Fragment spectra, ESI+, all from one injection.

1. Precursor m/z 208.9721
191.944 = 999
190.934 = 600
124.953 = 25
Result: Reads as inorganic or metal-containing ion. (p = 0.65). RT 11.5 min. CE 35.

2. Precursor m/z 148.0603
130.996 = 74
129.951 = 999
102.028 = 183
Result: Ion formula probably C5H10NO4+. A better scan would help confirm this. Some main peaks are unassigned, so the spectrum may be mixed. RT 12.1 min. CE 35.

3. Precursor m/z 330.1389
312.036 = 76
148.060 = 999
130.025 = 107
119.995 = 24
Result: Tentative formulas, best first: C11H24NO10+ (50% of fragment height). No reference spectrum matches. RT 12.2 min. CE 35.

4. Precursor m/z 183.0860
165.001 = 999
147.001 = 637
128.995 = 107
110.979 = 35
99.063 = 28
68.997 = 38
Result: Ion formula C6H15O6+; adduct and structure open. A better scan would help confirm this. Some main peaks are unassigned, so the spectrum may be mixed. RT 12.3 min. CE 35.

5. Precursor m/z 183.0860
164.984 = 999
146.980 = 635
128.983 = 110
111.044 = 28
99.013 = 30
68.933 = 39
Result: Ion formula probably C6H15O6+. Some main peaks are unassigned, so the spectrum may be mixed. RT 12.7 min. CE 35.

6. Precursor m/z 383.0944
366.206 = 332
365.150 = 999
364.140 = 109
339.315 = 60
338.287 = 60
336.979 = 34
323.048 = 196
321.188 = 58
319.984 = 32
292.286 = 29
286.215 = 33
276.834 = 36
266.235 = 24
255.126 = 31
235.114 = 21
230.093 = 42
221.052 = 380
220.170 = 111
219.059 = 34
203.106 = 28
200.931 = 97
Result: Ion formula probably C12H24KO11+. This ion alone may not settle the call. Some main peaks are unassigned, so the spectrum may be mixed. RT 12.7 min. CE 35.

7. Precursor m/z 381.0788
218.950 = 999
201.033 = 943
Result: Reads as inorganic or metal-containing ion. A better scan would help confirm this. (p = 0.78). RT 13.1 min. CE 35.

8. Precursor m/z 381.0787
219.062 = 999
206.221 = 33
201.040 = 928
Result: Reads as inorganic or metal-containing ion. A better scan would help confirm this. (p = 0.78). RT 13.2 min. CE 35.

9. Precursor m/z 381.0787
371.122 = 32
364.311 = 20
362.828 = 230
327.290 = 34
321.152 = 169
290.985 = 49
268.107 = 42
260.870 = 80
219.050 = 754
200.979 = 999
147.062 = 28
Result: Tentative formulas, best first: C15H18NaO10+ (42% of fragment height). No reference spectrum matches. RT 13.6 min. CE 35.

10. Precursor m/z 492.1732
150.004 = 999 (C4HF3N2O+•)
Result: [M+H]+ of C24H24F3N3O5; best candidate, uncertain: CCn1cc(C(=O)O)c(=O)c2cc(F)c(N3CCN(c4ccccc4OC)CC3)c(OC(F)F)c21. A better scan would help confirm this. (p = 0.54). RT 14.5 min. CE 35.
Chance of each structure for C24H24F3N3O5 [M+H]+: 0.54 CCn1cc(C(=O)O)c(=O)c2cc(F)c(N3CCN(c4ccccc4OC)CC3)c(OC(F)F)c21 | 0.46 none of these

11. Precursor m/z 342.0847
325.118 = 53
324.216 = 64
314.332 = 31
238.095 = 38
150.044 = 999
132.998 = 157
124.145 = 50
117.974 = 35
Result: No confident formula. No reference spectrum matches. RT 14.7 min. CE 35.

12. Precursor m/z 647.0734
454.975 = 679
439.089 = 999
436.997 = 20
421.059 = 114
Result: Tentative formulas, best first: C16H29N2O21P2+ (89% of fragment height). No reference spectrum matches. RT 14.8 min. CE 35.

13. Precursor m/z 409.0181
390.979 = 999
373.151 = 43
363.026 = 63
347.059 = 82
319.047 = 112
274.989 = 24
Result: Reads as inorganic or metal-containing ion. (p = 0.80). RT 14.9 min. CE 35.

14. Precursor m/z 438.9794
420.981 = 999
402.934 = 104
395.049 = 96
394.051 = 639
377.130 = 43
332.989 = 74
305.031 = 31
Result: Reads as inorganic or metal-containing ion. A better scan would help confirm this. (p = 0.78). RT 15.0 min. CE 35.

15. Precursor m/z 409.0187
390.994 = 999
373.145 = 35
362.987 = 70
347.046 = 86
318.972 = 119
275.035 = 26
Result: Reads as inorganic or metal-containing ion. A better scan would help confirm this. (p = 0.78). RT 15.3 min. CE 35.

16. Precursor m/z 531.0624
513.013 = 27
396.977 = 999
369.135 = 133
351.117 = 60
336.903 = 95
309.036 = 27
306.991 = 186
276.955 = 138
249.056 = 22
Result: Reads as inorganic or metal-containing ion. A better scan would help confirm this. (p = 0.78). RT 16.1 min. CE 35.

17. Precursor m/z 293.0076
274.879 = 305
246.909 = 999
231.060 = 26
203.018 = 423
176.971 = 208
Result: Reads as inorganic or metal-containing ion. (p = 0.65). RT 16.3 min. CE 35.

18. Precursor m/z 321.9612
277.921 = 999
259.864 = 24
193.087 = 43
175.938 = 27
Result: Reads as inorganic or metal-containing ion. (p = 0.65). RT 16.3 min. CE 35.

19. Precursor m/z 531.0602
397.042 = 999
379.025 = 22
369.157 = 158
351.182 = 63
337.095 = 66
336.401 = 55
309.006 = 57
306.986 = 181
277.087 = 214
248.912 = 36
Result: Tentative formulas, best first: C22H21ClN2NaO8S+ (72% of fragment height). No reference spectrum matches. RT 16.6 min. CE 35.

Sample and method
Listed for the study as a whole: Petroselinum crispum, blank sample
Acquired on: LTQ-FT (Thermo Fisher Scientific)
This injection: cultivar: Paramount; treatment: cultivation shelf grown; tissue: root; organism: Petroselinum crispum
Dataset: LC-MS analysis of parsley
